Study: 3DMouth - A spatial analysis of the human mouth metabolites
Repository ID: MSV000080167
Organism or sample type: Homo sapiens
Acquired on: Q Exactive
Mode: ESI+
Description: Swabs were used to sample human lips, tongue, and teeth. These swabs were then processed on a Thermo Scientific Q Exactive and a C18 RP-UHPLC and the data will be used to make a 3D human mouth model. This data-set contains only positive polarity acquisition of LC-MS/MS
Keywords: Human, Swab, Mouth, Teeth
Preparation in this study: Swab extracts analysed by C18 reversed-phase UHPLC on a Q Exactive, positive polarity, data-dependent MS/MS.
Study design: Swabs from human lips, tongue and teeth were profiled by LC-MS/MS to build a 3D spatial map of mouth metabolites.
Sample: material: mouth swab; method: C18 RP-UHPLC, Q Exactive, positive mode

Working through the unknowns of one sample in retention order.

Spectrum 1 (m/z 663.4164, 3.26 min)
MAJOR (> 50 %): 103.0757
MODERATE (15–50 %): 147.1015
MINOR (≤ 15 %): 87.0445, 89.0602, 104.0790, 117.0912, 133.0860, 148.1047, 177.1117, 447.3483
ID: [M+H]+ of C30H62O15; best candidate, uncertain: COCCOCCOCCOCCOCCOCCOCCOCCOCCOCCOCCOCCOCCOCCOC.
Candidates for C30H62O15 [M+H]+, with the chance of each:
- COCCOCCOCCOCCOCCOCCOCCOCCOCCOCCOCCOCCOCCOCCOC (0.61)
- not listed (0.39)

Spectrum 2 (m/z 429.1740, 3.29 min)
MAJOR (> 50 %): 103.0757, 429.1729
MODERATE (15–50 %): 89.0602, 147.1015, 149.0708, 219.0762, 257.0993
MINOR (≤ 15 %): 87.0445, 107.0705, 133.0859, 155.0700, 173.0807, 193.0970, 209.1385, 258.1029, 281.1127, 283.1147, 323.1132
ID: Ion C18H30NaO10+, likely [M+Na]+ of C18H30O10; structure open. This scan alone may not settle the call.
Candidates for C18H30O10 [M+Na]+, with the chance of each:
- O=C(O)CCCCC(=O)OCCOCCOCCOC(=O)CCCCC(=O)O (0.27)
- not listed (0.73)

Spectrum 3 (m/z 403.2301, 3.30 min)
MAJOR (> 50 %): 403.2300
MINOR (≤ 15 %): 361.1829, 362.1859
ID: Neutral losses: C3H6 to 361.1829. [M+Na]+ of C18H36O8; best candidate, uncertain: C=CCOCCOCCOCCOCCOCCOCCOCCOC. Another ion of the same compound would help confirm this.

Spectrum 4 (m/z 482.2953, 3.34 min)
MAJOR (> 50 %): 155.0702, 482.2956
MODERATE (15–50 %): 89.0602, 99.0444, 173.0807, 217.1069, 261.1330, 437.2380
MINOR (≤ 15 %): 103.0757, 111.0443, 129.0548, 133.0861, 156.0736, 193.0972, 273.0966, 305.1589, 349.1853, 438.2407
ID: Neutral losses: C2H7N to 437.2380. Tentative composition C22H44NO10+.

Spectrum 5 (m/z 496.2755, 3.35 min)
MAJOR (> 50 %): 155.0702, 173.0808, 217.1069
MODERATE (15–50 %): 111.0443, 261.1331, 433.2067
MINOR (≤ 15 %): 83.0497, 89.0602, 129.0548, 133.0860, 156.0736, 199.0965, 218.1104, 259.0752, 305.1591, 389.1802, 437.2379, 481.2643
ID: Ion C22H42NO11+, likely [M+NH4]+ of C22H38O11; structure open.

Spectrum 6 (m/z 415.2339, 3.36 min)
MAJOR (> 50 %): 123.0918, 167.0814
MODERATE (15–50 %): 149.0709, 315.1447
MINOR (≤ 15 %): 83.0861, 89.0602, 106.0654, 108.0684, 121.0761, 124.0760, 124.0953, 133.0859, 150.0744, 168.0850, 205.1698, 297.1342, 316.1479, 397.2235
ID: Tentative composition C22H31N4O4+.

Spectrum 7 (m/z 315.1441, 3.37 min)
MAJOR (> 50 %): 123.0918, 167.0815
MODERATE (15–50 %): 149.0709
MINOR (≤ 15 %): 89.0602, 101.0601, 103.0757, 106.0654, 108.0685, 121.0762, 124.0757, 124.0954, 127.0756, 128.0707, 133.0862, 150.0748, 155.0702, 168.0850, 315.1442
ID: Tentative composition C15H23O7+. Another ion of the same compound would help confirm this. Much of the strong signal is not assigned to this ion.

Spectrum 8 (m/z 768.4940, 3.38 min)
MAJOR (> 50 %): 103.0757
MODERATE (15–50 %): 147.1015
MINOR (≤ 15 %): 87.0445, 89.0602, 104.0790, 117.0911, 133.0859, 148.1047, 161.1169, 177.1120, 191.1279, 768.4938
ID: [M+NH4]+ of C34H70O17; best candidate, uncertain: COCCOCCOCCOCCOCCOCCOCCOCCOCCOCCOCCOCCOCCOCCOCCOCCOC.
Candidates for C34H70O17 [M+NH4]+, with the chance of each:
- COCCOCCOCCOCCOCCOCCOCCOCCOCCOCCOCCOCCOCCOCCOCCOCCOC (0.64)
- not listed (0.36)

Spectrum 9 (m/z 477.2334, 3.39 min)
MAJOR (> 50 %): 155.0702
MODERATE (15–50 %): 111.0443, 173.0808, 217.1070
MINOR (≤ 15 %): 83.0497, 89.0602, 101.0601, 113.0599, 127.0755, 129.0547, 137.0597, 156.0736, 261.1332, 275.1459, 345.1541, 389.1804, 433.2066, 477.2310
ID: Ion C22H37O11+, likely [M+H]+ of C22H36O11; structure open.
Candidates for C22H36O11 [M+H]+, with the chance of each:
- O=C1CCCCC(=O)OCCOCCOC(=O)CCCCC(=O)OCCOCCOCCO1 (in silico) (0.20)
- not listed (0.80)

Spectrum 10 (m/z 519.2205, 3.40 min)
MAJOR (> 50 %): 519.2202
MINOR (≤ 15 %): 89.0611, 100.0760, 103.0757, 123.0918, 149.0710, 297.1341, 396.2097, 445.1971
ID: The ion is C22H40KO11+. Another ion of the same compound would help confirm this.

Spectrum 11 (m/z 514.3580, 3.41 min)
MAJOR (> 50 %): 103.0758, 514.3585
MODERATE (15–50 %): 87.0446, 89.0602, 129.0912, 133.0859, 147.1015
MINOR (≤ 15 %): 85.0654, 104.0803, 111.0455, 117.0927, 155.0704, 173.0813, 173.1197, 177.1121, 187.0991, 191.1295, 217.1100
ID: Small ions: 103.0758 C5H11O2+, 89.0602 C4H9O2+, 87.0446 C4H7O2+.

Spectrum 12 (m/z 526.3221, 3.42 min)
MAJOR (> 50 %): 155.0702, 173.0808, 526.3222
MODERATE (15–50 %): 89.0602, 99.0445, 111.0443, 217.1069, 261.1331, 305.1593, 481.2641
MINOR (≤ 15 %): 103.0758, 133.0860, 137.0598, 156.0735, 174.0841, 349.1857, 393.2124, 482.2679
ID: Neutral losses: C2H7N to 481.2641. Tentative composition C24H48NO11+.

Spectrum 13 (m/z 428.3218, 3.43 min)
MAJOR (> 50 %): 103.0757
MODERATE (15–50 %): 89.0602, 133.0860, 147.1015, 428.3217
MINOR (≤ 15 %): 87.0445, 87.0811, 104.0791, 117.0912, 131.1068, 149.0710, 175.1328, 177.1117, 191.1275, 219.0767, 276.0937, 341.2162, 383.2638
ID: Ion C20H46NO8+, likely [M+NH4]+ of C20H42O8; structure open.
Candidates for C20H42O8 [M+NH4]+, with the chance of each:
- CCC(C)COCCOCCOCCOCCOCCOCCOCCOC (0.19)
- CCCCCOCCOCCOCCOCCOCCOCCOCCOC (0.15)
- CC(C)OCCOCCOCCOCCOCCOCCOCCOC(C)C (0.10)
- not listed (0.56)

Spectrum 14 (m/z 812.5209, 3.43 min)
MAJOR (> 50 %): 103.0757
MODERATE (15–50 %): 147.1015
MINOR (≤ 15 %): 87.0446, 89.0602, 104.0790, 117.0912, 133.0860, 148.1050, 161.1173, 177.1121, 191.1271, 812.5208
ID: [M+NH4]+ of C36H74O18; best candidate, uncertain: COCCOCCOCCOCCOCCOCCOCCOCCOCCOCCOCCOCCOCCOCCOCCOCCOCCOC.
Candidates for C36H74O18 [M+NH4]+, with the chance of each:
- COCCOCCOCCOCCOCCOCCOCCOCCOCCOCCOCCOCCOCCOCCOCCOCCOCCOC (0.58)
- COCCOCCOCCOCCOCCOCC(COCCOCCOCCOCCOCCOC)OCCOCCOCCOCCOCCOC (0.05)
- not listed (0.37)

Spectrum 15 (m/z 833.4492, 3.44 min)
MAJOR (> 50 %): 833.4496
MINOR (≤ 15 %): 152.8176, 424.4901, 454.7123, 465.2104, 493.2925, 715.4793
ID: Tentative composition C36H74KO18+. Another ion of the same compound would help confirm this.
